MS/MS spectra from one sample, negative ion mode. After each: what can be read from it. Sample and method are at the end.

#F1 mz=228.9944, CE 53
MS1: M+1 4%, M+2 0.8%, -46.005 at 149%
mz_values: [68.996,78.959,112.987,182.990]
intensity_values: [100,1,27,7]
label: ["CF3-",null,null,"C3HF6O2- (CH2O2 lost)"]
Result: Ion formula probably C4H3F6O4-. Confidence 0.84. Eluted at 13.1 min.

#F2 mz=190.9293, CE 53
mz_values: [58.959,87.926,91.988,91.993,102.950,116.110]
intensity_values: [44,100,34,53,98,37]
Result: Reads as inorganic or metal-containing ion. Confidence 0.80. Eluted at 13.1 min.

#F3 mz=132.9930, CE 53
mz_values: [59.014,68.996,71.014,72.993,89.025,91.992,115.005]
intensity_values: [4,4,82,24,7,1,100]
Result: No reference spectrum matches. No confident formula. Fragments with one fitting formula: 71.014 C3H3O2-. The spectrum may be mixed. Eluted at 13.1 min.

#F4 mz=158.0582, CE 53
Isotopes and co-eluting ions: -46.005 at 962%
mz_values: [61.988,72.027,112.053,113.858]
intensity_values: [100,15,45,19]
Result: Ion formula probably C3H13NO4P-. A better scan would help confirm this. Eluted at 13.1 min.

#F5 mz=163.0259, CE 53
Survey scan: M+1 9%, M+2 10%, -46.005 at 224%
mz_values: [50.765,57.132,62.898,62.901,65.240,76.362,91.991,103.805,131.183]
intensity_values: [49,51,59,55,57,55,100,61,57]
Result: Ion formula probably C6H3N4O2-. Some main peaks are unassigned, so the spectrum may be mixed. Eluted at 13.1 min.

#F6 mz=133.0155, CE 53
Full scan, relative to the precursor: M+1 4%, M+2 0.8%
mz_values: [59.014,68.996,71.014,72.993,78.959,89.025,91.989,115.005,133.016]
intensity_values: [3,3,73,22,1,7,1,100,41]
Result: Ion formula probably C5HN4O-. A better scan would help confirm this. Eluted at 13.1 min.

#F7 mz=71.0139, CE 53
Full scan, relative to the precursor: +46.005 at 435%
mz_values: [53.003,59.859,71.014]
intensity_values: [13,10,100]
label: ["C3HO- (H2O lost)",null,"C3H3O2- (precursor)"]
Result: Ion formula probably C3H3O2-. May be an in-source fragment. Confidence 0.77. Eluted at 13.1 min.

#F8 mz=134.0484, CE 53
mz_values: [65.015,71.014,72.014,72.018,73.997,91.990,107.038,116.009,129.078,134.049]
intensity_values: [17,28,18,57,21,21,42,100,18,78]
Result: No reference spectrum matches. No confident formula. Mass differences fit HCN to 107.038. The spectrum may be mixed. Eluted at 13.1 min.

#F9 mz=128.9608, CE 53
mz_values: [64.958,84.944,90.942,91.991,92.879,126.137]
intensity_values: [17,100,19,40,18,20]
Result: Reads as inorganic or metal-containing ion. A better scan would help confirm this. Confidence 0.78. The spectrum may be mixed. Eluted at 13.1 min.

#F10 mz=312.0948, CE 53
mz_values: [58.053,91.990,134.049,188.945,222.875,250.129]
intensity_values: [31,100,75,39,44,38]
label: [null,null,"C7H6N2O-•",null,null,null]
Result: [M+HCOO]- of C10H13N5O4; best candidate, uncertain: Adenosine, Nc1ncnc2c1ncn2C1OC(CO)C(O)C1O. Confidence 0.56. Eluted at 13.1 min.
Possible structures for C10H13N5O4 [M+HCOO]- (probability): 0.56 Adenosine, Nc1ncnc2c1ncn2C1OC(CO)C(O)C1O | 0.44 something else

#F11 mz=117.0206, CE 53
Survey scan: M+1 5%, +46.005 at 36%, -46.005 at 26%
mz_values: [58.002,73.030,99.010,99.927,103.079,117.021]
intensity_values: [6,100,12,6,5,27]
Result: Composition C5HN4-; not identified further. This ion alone may not settle the call. Eluted at 13.2 min.

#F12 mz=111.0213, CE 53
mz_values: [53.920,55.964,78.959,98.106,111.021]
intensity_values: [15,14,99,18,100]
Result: Reads as inorganic or metal-containing ion. Confidence 0.65. Eluted at 13.2 min.

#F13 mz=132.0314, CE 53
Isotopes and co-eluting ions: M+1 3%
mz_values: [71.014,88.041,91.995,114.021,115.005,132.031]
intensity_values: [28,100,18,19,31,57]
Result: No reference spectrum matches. No confident formula. Mass differences fit NH3 to 115.005, H2O to 114.021, CO2 to 88.041. Fragments with one fitting formula: 88.041 C3H6NO2-, 71.014 C3H3O2-. Eluted at 13.2 min.

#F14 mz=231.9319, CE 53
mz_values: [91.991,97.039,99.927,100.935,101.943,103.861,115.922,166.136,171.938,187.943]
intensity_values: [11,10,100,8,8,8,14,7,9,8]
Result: Reads as inorganic or metal-containing ion. Confidence 0.80. Eluted at 13.3 min.

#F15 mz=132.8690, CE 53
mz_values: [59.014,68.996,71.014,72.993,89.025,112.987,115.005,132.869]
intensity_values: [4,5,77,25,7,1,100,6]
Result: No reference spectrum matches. No confident formula. The spectrum may be mixed. Eluted at 13.3 min.

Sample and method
Organism: Mus musculus
Instrument: Thermo Q Exactive Orbitrap
Preparation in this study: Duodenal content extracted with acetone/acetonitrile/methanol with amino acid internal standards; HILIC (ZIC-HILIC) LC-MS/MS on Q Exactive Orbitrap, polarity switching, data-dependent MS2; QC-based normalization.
Sample metadata: time: 4 h after injection; material: duodenum intestinal content; dose: 3 µg per mouse; treatment: intracerebroventricular leptin; treatment group: Leptin
Project: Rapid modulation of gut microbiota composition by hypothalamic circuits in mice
